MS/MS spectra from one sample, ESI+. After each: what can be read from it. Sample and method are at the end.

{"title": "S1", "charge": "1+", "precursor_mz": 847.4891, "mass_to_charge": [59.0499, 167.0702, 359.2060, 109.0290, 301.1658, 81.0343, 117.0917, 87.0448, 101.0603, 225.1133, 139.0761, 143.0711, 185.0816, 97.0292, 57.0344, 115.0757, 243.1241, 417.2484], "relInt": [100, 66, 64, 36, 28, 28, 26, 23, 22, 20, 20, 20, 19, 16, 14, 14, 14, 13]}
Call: Fragments with one fitting formula: 139.0761 C8H11O2+, 117.0917 C6H13O2+, 115.0757 C6H11O2+, 109.0290 C6H5O2+, 101.0603 C5H9O2+. No formula scored well. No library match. Elutes at 5.4 min.

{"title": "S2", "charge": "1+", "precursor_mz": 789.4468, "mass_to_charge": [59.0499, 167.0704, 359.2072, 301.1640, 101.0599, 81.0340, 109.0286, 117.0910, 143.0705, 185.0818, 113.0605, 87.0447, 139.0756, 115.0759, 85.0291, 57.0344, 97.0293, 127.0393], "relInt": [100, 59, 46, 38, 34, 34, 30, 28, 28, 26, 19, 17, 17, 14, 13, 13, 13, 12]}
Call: Fragments with one fitting formula: 143.0705 C7H11O3+, 139.0756 C8H11O2+, 127.0393 C6H7O3+, 117.0910 C6H13O2+, 115.0759 C6H11O2+, 109.0286 C6H5O2+, 101.0599 C5H9O2+, 87.0447 C4H7O2+, 85.0291 C4H5O2+, 81.0340 C5H5O+. No formula scored well. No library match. Elutes at 5.4 min.

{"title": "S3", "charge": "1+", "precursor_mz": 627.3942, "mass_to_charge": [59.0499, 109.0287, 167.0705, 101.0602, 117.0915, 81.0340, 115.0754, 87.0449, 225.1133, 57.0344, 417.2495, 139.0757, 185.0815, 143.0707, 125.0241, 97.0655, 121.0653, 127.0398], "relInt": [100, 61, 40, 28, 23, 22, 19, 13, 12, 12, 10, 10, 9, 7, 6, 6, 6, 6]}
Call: Fragments with one fitting formula: 143.0707 C7H11O3+, 139.0757 C8H11O2+, 125.0241 C6H5O3+, 121.0653 C8H9O+, 117.0915 C6H13O2+, 115.0754 C6H11O2+, 109.0287 C6H5O2+, 101.0602 C5H9O2+, 97.0655 C6H9O+, 81.0340 C5H5O+. No formula scored well. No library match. Elutes at 5.4 min.

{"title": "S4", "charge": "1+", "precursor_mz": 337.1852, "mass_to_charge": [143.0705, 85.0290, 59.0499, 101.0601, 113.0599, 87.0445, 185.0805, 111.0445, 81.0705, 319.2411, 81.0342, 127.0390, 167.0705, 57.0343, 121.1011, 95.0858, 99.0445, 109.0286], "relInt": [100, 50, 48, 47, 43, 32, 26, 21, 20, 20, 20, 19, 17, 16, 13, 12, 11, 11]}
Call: Likely formula C15H28O8 ([M+H]+, ion C15H29O8+). (p = 0.85). Elutes at 5.4 min.
Assigned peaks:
  185.0805 C9H13O4+ (loss of C6H16O4)
  167.0705 C9H11O3+ (loss of C6H18O5)
  143.0705 C7H11O3+ (loss of C8H18O5)
  127.0390 C6H7O3+
  121.1011 C9H13+
  113.0599 C6H9O2+
  111.0445 C6H7O2+
  109.0286 C6H5O2+
  101.0601 C5H9O2+
  99.0445 C5H7O2+
  95.0858 C7H11+
  87.0445 C4H7O2+
  85.0290 C4H5O2+
  81.0705 C6H9+
  81.0342 C5H5O+
  59.0499 C3H7O+
  57.0343 C3H5O+

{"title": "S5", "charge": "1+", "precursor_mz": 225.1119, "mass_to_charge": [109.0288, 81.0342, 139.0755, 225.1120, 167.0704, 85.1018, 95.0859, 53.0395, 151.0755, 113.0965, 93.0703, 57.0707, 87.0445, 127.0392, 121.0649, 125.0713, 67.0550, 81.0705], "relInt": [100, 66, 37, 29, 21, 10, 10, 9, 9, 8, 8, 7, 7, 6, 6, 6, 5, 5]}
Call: Likely formula C12H16O4 ([M+H]+, ion C12H17O4+). (p = 0.84). Elutes at 5.5 min.
Assigned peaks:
  225.1120 precursor
  167.0704 C9H11O3+ (loss of C3H6O)
  151.0755 C9H11O2+ (loss of C3H6O2)
  139.0755 C8H11O2+ (loss of C4H6O2)
  127.0392 C6H7O3+ (loss of C6H10O)
  121.0649 C8H9O+ (loss of C4H8O3)
  113.0965 C7H13O+ (loss of C5H4O3)
  109.0288 C6H5O2+ (loss of C6H12O2)
  95.0859 C7H11+ (loss of C5H6O4)
  93.0703 C7H9+ (loss of C5H8O4)
  87.0445 C4H7O2+ (loss of C8H10O2)
  85.1018 C6H13+ (loss of C6H4O4)
  81.0705 C6H9+ (loss of C6H8O4)
  81.0342 C5H5O+ (loss of C7H12O3)
  67.0550 C5H7+ (loss of C7H10O4)
  57.0707 C4H9+ (loss of C8H8O4)
  53.0395 C4H5+ (loss of C8H12O4)

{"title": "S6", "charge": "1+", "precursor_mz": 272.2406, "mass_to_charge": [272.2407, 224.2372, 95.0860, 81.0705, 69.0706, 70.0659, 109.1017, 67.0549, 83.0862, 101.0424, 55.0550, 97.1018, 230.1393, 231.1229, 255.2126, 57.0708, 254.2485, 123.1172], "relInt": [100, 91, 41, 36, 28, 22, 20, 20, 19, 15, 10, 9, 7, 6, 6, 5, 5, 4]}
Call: Likely formula C16H33NS ([M+H]+, ion C16H34NS+). (p = 0.74). Elutes at 5.8 min.
Assigned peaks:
  272.2407 precursor
  224.2372 C15H30N+ (loss of CH4S)
  123.1172 C9H15+ (loss of C7H19NS)
  109.1017 C8H13+ (loss of C8H21NS)
  101.0424 C5H9S+ (loss of C11H25N)
  97.1018 C7H13+ (loss of C9H21NS)
  95.0860 C7H11+ (loss of C9H23NS)
  83.0862 C6H11+ (loss of C10H23NS)
  81.0705 C6H9+ (loss of C10H25NS)
  70.0659 C4H8N+
  69.0706 C5H9+
  67.0549 C5H7+
  57.0708 C4H9+
  55.0550 C4H7+

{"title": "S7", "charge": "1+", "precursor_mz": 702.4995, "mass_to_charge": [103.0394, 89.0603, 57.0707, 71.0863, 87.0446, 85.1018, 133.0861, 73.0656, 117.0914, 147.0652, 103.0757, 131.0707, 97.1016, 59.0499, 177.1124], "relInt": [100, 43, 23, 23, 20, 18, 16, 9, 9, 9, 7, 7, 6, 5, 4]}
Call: Tentatively CCCCCCCCCCCCOCCOCCOCCOCCOCCOCCOCCOCCOCCOCCOCC(=O)O or a related isomer (C34H68O13, [M+NH4]+). (p = 0.54). Elutes at 5.8 min.
Assigned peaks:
  177.1124 C8H17O4+
  147.0652 C6H11O4+
  133.0861 C6H13O3+
  131.0707 C6H11O3+
  117.0914 C6H13O2+
  103.0757 C5H11O2+
  103.0394 C4H7O3+
  97.1016 C7H13+
  89.0603 C4H9O2+
  87.0446 C4H7O2+
  85.1018 C6H13+
  73.0656 C4H9O+
  71.0863 C5H11+
  59.0499 C3H7O+
  57.0707 C4H9+
Candidates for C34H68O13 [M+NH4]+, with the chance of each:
  54% CCCCCCCCCCCCOCCOCCOCCOCCOCCOCCOCCOCCOCCOCCOCC(=O)O
  46% something else

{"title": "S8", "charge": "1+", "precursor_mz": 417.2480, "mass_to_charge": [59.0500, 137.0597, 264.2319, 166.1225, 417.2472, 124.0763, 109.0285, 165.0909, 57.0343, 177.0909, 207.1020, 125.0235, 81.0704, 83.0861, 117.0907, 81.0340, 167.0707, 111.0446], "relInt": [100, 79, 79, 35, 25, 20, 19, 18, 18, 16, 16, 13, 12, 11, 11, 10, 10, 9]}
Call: Tentative composition C21H37O8+. (p = 0.53). Elutes at 6.1 min.
Assigned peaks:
  417.2472 precursor
  207.1020 C12H15O3+
  177.0909 C11H13O2+
  167.0707 C9H11O3+
  165.0909 C10H13O2+
  137.0597 C8H9O2+
  125.0235 C6H5O3+
  117.0907 C6H13O2+
  111.0446 C6H7O2+
  109.0285 C6H5O2+
  83.0861 C6H11+
  81.0704 C6H9+
  81.0340 C5H5O+
  59.0500 C3H7O+
  57.0343 C3H5O+

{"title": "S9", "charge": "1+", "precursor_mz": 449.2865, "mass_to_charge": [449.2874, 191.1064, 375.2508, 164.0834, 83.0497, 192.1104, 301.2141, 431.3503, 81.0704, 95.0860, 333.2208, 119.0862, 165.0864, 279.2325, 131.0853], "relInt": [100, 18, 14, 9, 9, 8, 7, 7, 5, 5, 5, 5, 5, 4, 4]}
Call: Fragments with one fitting formula: 131.0853 C10H11+, 119.0862 C9H11+, 95.0860 C7H11+, 83.0497 C5H7O+, 81.0704 C6H9+. No formula scored well. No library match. Elutes at 6.1 min.

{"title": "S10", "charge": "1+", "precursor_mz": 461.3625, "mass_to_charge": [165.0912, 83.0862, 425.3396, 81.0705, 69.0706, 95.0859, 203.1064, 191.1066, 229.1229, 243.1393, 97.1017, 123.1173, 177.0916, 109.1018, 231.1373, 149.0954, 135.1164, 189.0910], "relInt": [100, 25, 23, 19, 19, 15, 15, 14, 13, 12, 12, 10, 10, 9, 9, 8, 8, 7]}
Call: Likely formula C29H48O4 ([M+H]+, ion C29H49O4+). Likely class: Prenol lipids. (p = 0.71). Elutes at 6.2 min.
Assigned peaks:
  243.1393 C16H19O2+
  229.1229 C15H17O2+
  203.1064 C13H15O2+
  191.1066 C12H15O2+
  189.0910 C12H13O2+
  177.0916 C11H13O2+
  165.0912 C10H13O2+
  149.0954 C10H13O+
  135.1164 C10H15+
  123.1173 C9H15+
  109.1018 C8H13+
  97.1017 C7H13+
  95.0859 C7H11+
  83.0862 C6H11+
  81.0705 C6H9+
  69.0706 C5H9+
Candidates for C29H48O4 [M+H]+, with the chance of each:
  29% 13'-carboxy-alpha-tocopherol, Cc1c(C)c2c(c(C)c1O)CCC(C)(CCCC(C)CCCC(C)CCCC(C)C(=O)O)O2
  71% something else

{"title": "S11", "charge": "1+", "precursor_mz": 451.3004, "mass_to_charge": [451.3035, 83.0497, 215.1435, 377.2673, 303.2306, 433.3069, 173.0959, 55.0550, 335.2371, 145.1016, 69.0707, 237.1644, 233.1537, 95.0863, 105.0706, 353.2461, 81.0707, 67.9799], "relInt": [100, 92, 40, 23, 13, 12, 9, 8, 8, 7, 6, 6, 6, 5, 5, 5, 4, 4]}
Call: Fragments with one fitting formula: 145.1016 C11H13+, 105.0706 C8H9+, 83.0497 C5H7O+. No formula scored well. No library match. Elutes at 6.4 min.

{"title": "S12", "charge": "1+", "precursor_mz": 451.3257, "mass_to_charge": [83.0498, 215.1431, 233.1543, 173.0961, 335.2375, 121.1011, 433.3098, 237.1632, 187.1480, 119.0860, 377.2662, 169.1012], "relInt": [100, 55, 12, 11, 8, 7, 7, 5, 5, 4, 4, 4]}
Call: Candidate ion formulas, none certain: C23H47O8+ 0.63. Top candidate: [M+H]+ of C23H46O8. Assuming C23H47O8+: fragment formulas: 237.1632 C18H21+, 233.1543 C15H21O2+, 215.1431 C15H19O+, 187.1480 C14H19+, 173.0961 C12H13O+, 169.1012 C13H13+, 121.1011 C9H13+, 119.0860 C9H11+, 83.0498 C5H7O+. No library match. Elutes at 6.4 min.

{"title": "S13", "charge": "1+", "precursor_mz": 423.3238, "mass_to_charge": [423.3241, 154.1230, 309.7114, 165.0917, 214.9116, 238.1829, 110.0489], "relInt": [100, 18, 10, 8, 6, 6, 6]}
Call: Ion formula C27H44NaO2+; adduct and structure open. This ion alone may not settle the call. Elutes at 6.9 min.

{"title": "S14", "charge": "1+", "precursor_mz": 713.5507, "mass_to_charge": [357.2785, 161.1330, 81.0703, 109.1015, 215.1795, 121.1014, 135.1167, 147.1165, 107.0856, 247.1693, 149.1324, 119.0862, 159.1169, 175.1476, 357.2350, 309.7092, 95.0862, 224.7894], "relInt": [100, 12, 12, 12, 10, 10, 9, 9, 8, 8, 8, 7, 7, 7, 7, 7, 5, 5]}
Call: Possibly a dimer of the ion at 357.2785. Fragments with one fitting formula: 161.1330 C12H17+, 159.1169 C12H15+, 149.1324 C11H17+, 135.1167 C10H15+, 121.1014 C9H13+, 119.0862 C9H11+, 109.1015 C8H13+, 107.0856 C8H11+, 95.0862 C7H11+, 81.0703 C6H9+. No formula scored well. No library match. Elutes at 6.9 min.

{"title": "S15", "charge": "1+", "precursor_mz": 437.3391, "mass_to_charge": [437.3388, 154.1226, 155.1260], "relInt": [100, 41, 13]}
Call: Ion formula C28H46NaO2+; adduct and structure open. This ion alone may not settle the call. Elutes at 7.1 min.

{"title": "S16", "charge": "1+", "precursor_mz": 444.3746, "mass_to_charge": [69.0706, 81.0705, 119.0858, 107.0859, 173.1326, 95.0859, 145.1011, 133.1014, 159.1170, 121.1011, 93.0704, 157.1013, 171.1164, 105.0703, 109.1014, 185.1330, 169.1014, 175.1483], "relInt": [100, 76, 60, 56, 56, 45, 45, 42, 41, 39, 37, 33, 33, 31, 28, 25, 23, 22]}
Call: Fragments with one fitting formula: 173.1326 C13H17+, 169.1014 C13H13+, 159.1170 C12H15+, 157.1013 C12H13+, 145.1011 C11H13+, 133.1014 C10H13+, 121.1011 C9H13+, 119.0858 C9H11+, 109.1014 C8H13+, 107.0859 C8H11+, 105.0703 C8H9+, 95.0859 C7H11+, 93.0704 C7H9+, 81.0705 C6H9+. No formula scored well. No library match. Elutes at 8.4 min.

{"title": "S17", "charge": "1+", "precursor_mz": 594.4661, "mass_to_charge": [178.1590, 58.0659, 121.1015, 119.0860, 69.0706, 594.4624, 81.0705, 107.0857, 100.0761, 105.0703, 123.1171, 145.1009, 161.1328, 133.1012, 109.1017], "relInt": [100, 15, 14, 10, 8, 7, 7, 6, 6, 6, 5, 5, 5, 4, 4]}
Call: Fragments with one fitting formula: 123.1171 C9H15+, 121.1015 C9H13+, 119.0860 C9H11+, 107.0857 C8H11+, 105.0703 C8H9+, 100.0761 C5H10NO+, 81.0705 C6H9+. Candidate ion formulas, none certain: C42H60NO+ 0.23. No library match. Elutes at 8.4 min.

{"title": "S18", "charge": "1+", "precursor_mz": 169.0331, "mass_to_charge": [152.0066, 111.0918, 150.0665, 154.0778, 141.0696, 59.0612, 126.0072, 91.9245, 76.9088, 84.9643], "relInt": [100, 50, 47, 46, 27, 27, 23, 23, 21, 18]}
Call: Ion formula C3H6N4NaO3+; adduct and structure open. This scan alone may not settle the call. Elutes at 8.5 min.

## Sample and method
Organism: Homo sapiens
Instrument: Q Exactive
Treatment: anti-inflammatory diet
Material: feces
Extract: methanol-water (1:1)
Method: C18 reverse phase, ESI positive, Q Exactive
Time: visit T1
Clinical group: rheumatoid arthritis
Dataset: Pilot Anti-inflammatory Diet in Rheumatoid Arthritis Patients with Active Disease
Keywords: rheumatoid arthritis, diet
Accession: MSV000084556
